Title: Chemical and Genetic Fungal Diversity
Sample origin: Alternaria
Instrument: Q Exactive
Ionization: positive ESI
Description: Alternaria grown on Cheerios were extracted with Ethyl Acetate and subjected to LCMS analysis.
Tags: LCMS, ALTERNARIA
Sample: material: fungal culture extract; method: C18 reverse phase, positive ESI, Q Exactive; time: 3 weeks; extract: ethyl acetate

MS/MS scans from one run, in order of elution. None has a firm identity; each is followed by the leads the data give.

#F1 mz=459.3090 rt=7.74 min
69.0699 999 C5H9+
315.2313 775 C21H31O2+
214.1071 458
259.0425 336
83.0854 315 C6H11+
125.1323 286 C9H17+
57.0701 246 C4H9+
161.1322 213 C12H17+
459.3069 187 C28H43O5+ (precursor)
413.2862 187
127.0752 185 C7H11O2+
182.1172 180
81.0698 179 C6H9+
215.1100 156
95.0854 152 C7H11+
215.0528 143
395.2759 131
107.0855 112 C8H11+
168.1015 109
428.2794 107
105.0698 106 C8H9+
170.1174 102
109.0646 102 C7H9O+
194.1176 102
109.1013 100 C8H13+
183.1205 98
191.1064 89 C12H15O2+
316.2347 88
-> Ion formula probably C28H43O5+. (p = 0.87)

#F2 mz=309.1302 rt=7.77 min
309.1299 999 C14H22NaO6+ (precursor)
276.2317 140
277.2117 71
81.0696 48 C6H9+
95.0853 43 C7H11+
151.1111 41 C10H15O+
109.1010 38 C8H13+
57.0701 36 C4H9+
69.0697 36 C5H9+
93.0697 33 C7H9+
67.0542 28 C5H7+
107.0855 28 C8H11+
133.1009 28 C10H13+
257.1361 27
121.1009 25 C9H13+
291.1931 24
55.0545 23 C4H7+
105.0696 22 C8H9+
83.0853 21 C6H11+
99.0802 20 C6H11O+
147.1163 19 C11H15+
97.1010 19 C7H13+
277.2395 17
71.0854 17 C5H11+
79.0541 17 C6H7+
135.0803 17 C9H11O+
225.1273 16
135.1166 16 C10H15+
-> Ion formula probably C14H22NaO6+. This scan alone may not settle the call. (p = 0.73)

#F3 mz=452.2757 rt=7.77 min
452.2760 999 C26H39NNaO4+ (precursor)
236.0888 239 C10H15NNaO4+
434.2654 131 C26H37NNaO3+ (loss of H2O)
380.2181 45 C22H31NNaO3+ (loss of C4H8O)
257.1873 31 C16H26NaO+
435.2686 24
381.2259 20
69.0700 19 C5H9+
237.0920 18
263.1748 17
89.0595 16
163.0234 16
257.2262 14 C19H29+
95.0853 13 C7H11+
325.1643 13
163.1326 13 C8H19O3+
83.0853 13 C6H11+
182.1172 12 C10H16NO2+
281.1853 12
155.0699 11 C8H11O3+
145.1219 11 C8H17O2+
161.1317 10 C12H17+
317.1960 10
109.1008 10 C8H13+
71.0855 10 C5H11+
236.1643 9
57.0700 8
121.1012 8
-> Likely Antibiotic PF 1052, CCC(C)C1C(=O)C(=C(O)C2C3C(C)CC(C)CC3C=CC2C2(C)OC2C)C(=O)N1C or a close isomer (C26H39NO4, [M+Na]+). Class: Pyrrolidines. (p = 0.85).
Ranked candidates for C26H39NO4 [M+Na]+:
  Antibiotic PF 1052, CCC(C)C1C(=O)C(=C(O)C2C3C(C)CC(C)CC3C=CC2C2(C)OC2C)C(=O)N1C, p=0.33
  C=C(C(C)O)C1C=CC2CC(C)CC(C)C2C1C(O)=C1C(=O)C(C(C)CC)N(C)C1=O, p=0.04
  Trichobotrysin A, CCC(C)C1C(=O)C(=C(O)C2C3C(C)CCCC3C=C(C)C2C2(C)OC2C)C(=O)N1C, p=0.04
  none of these, p=0.59

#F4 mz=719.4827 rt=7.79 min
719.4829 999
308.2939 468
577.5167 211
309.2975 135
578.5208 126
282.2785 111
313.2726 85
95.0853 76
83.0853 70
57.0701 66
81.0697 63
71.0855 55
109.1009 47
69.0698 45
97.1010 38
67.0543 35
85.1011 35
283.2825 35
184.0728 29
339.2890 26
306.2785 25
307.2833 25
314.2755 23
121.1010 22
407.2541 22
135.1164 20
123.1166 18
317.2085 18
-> Small ions: 109.1009 C8H13+, 97.1010 C7H13+, 95.0853 C7H11+, 85.1011 C6H13+, 83.0853 C6H11+, 81.0697 C6H9+, 71.0855 C5H11+, 69.0698 C5H9+, 67.0543 C5H7+, 57.0701 C4H9+.

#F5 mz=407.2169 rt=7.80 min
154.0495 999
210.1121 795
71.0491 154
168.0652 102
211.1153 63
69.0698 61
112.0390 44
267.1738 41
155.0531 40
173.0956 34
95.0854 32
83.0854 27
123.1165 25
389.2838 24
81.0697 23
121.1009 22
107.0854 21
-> Small ions: 168.0652 C8H10NO3+, 154.0495 C7H8NO3+, 71.0491 C4H7O+, 69.0698 C5H9+. Tentative formulas, best first: C21H31N2O6+ (score 0.41, explains 89%).

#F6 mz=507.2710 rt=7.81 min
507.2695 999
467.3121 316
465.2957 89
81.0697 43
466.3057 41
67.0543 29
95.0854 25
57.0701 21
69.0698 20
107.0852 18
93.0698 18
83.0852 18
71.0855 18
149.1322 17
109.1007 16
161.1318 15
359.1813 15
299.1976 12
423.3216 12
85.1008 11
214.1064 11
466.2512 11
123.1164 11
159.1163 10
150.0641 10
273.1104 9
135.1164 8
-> Ion formula probably C29H40NaO6+. This ion alone may not settle the call.

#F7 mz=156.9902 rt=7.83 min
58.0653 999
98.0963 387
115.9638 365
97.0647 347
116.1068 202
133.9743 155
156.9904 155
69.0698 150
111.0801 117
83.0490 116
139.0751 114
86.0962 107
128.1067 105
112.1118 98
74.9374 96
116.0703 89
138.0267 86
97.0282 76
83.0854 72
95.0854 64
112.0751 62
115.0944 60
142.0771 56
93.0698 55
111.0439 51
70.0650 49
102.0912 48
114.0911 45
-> Unassigned.

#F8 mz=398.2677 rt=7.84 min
398.2679 999 C25H36NO3+ (precursor)
200.0913 945
168.1015 772 C9H14NO2+
227.1788 430 C17H23+
380.2574 361 C25H34NO2+ (loss of H2O)
213.1633 357 C16H21+
156.1016 216 C8H14NO2+
143.0852 184 C11H11+
157.1008 177 C12H13+
225.1632 162 C17H21+
217.1944 151 C16H25+
69.0698 126 C5H9+
370.2734 121 C24H36NO2+ (loss of CO)
182.1172 113 C10H16NO2+
95.0853 104 C7H11+
119.0853 98 C9H11+
109.1010 97 C8H13+
231.1739 97 C16H23O+
97.0646 94 C6H9O+
171.1164 91 C13H15+
210.1486 90 C12H20NO2+
267.1737 89 C19H23O+
169.1020 87
161.1320 86 C12H17+
201.1633 85 C15H21+
86.0962 81 C5H12N+
121.1009 74 C9H13+
107.0853 74 C8H11+
-> Ion formula probably C25H36NO3+. (p = 0.59).
Ranked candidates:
  CC1CC(C)C2C(C=CC(C3(C)OC3C)C2C(=O)C2=C(O)C(C(C)C)N(C)C2=O)C1 as [M+H-H2O]+, p=0.14
  CC=C(C)C1C(C)=CC2C=CCC(C)C2C1C(O)=C1C(=O)C(C(C)C)N(C)C1=O as [M+H]+ (in silico), p=0.04
  none of these, p=0.82

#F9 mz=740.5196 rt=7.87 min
599.5016 999 C37H68NaO4+
81.0697 568 C6H9+
95.0853 481 C7H11+
306.2783 450 C20H36NO+
67.0542 422 C5H7+
600.5051 287
109.1010 219 C8H13+
69.0698 164 C5H9+
93.0697 154 C7H9+
123.1166 151 C9H15+
337.2726 123 C21H37O3+
83.0853 122 C6H11+
121.1009 116 C9H13+
107.0853 109 C8H11+
79.0541 103 C6H7+
263.2365 93 C18H31O+
133.1009 84 C10H13+
137.1321 80 C10H17+
55.0545 79 C4H7+
91.0540 79 C7H7+
135.1165 72 C10H15+
97.1010 71 C7H13+
120.9659 71
307.2819 66
161.1319 64 C12H17+
147.1164 58 C11H15+
105.0696 56 C8H9+
433.2312 54 C19H39NaO7P+
-> Likely the lipid PE 34:1 (C39H76NO8P, [M+Na]+). This ion alone may not settle the call. (p = 0.78)

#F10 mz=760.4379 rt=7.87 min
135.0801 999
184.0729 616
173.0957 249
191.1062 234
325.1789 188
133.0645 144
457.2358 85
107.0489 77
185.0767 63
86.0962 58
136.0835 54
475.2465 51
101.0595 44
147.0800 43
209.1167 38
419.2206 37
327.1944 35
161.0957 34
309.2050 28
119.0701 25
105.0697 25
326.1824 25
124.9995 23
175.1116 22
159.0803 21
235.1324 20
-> Small ions: 135.0801 C9H11O+, 107.0489 C7H7O+, 86.0962 C5H12N+.

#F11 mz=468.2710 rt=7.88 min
468.2698 999 C26H39NNaO5+ (precursor)
450.2608 77 C26H37NNaO4+ (loss of H2O)
207.0859 54
208.0939 47 C9H15NNaO3+
236.0887 31 C10H15NNaO4+
69.0698 31 C5H9+
109.1010 20 C8H13+
83.0853 15 C6H11+
95.0854 14 C7H11+
57.0701 13 C4H9+
255.1721 12 C16H24NaO+
451.2627 12
214.1061 12 C10H16NO4+
409.3092 11
81.0698 11 C6H9+
67.0542 10 C5H7+
300.2292 10 C18H31NNaO+
188.0705 10 C11H10NO2+
426.2527 9
252.0827 9
273.1820 9 C16H26NaO2+
121.1006 9 C9H13+
107.0853 9 C8H11+
325.1758 8 C19H26NaO3+
125.1319 8 C9H17+
432.2471 8
150.0157 8 C5H5NNaO3+
161.1320 8 C12H17+
-> Ion C26H39NNaO5+, likely [M+Na]+ of C26H39NO5; structure open. (p = 0.79)

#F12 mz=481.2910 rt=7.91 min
481.2911 999 C28H42NaO5+ (precursor)
355.2233 324 C21H32NaO3+
356.2267 39
396.2495 22
-> Ion C28H42NaO5+, likely [M+Na]+ of C28H42O5; structure open. Class: Prenol lipids. (p = 0.84).
Ranked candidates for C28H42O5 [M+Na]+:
  Chaxine B, CC(C)C(C)C=CC(C)C1CCC2C(=CC(=O)OC3(C)CCC(O)CC3=O)C(=O)CCC21C, p=0.30
  CC(C)C(C)C=CC(C)C1CCC2C(=CC(=O)OC3CCC(C)(O)C(=O)C3)C(=O)CCC21C, p=0.05
  none of these, p=0.65

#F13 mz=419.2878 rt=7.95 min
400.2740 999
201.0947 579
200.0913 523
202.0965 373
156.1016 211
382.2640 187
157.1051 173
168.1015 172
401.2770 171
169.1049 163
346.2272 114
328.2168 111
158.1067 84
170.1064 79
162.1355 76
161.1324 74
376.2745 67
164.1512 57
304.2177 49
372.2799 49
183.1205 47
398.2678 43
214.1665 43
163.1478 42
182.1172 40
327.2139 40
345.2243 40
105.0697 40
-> Small ions: 161.1324 C12H17+, 156.1016 C8H14NO2+.

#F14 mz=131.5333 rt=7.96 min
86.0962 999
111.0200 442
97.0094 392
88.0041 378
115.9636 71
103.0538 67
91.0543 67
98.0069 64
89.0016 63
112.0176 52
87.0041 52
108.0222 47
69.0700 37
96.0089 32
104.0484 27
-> Unknown.

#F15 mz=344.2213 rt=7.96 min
200.0913 999
344.2208 976 C21H30NO3+ (precursor)
326.2104 702 C21H28NO2+ (loss of H2O)
156.1015 487 C8H14NO2+
145.1008 162 C11H13+
163.1476 147 C12H19+
182.1171 128 C10H16NO2+
168.1015 105 C9H14NO2+
171.1164 92 C13H15+
327.2138 89
295.1685 80 C20H23O2+ (loss of CH7NO)
182.0808 72 C9H12NO3+
189.1269 68 C13H17O+
201.0947 65
147.1164 47 C11H15+
161.1321 32
159.1164 30
285.1843 30
107.0853 28
316.2260 28
119.0853 27
154.0858 27
194.1172 25
238.1430 25
283.1559 24
210.1120 23
157.1050 22
-> Ion C21H30NO3+, likely [M+H]+ of C21H29NO3; structure open. (p = 0.77)

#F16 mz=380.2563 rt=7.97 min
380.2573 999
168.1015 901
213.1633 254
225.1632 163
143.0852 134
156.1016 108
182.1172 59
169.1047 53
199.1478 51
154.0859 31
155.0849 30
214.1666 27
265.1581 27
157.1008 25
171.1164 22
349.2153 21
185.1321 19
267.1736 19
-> Small ions: 156.1016 C8H14NO2+, 143.0852 C11H11+. Tentative formulas, best first: C25H34NO2+ (score 0.23, explains 90%).

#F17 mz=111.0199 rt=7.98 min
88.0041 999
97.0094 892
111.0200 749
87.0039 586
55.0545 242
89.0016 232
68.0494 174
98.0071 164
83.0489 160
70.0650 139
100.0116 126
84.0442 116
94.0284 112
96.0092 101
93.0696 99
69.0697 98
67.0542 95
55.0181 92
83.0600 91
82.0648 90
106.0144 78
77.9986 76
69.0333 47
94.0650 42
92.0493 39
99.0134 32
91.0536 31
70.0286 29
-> Small ions: 55.0181 C3H3O+.

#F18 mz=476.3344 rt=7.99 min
236.0888 999
434.2653 720
161.1321 629 C12H17+
315.2310 590 C21H31O2+
130.0860 568 C6H12NO2+
435.2686 498
436.2809 215
69.0698 198 C5H9+
333.2411 197 C21H33O3+
237.0923 191
105.0697 191 C8H9+
261.1843 182 C17H25O2+
214.1071 180 C10H16NO4+
149.1321 173 C11H17+
189.1271 152 C13H17O+
358.2365 149 C22H32NO3+
119.0854 139 C9H11+
72.0807 135 C4H10N+
91.0541 103 C7H7+
128.0341 103 C5H6NO3+
191.1063 95 C12H15O2+
95.0853 92 C7H11+
83.0854 82 C6H11+
316.2331 81
184.0963 75 C9H14NO3+
243.1734 72 C17H23O+
340.2252 69
81.0697 67 C6H9+
-> Ion formula probably C28H46NO5+. (p = 0.77)

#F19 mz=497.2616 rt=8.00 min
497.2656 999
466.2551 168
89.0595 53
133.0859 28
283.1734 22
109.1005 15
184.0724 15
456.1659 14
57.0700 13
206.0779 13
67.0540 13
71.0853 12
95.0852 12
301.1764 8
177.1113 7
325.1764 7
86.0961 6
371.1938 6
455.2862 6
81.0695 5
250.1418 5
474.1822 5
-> Small ions: 133.0859 C6H13O3+, 109.1005 C8H13+, 95.0852 C7H11+, 89.0595 C4H9O2+, 71.0853 C5H11+, 67.0540 C5H7+, 57.0700 C4H9+. Often a marker: 133.0859 (polyethylene glycol unit), 89.0595 (polyethylene glycol unit); isomers are possible.
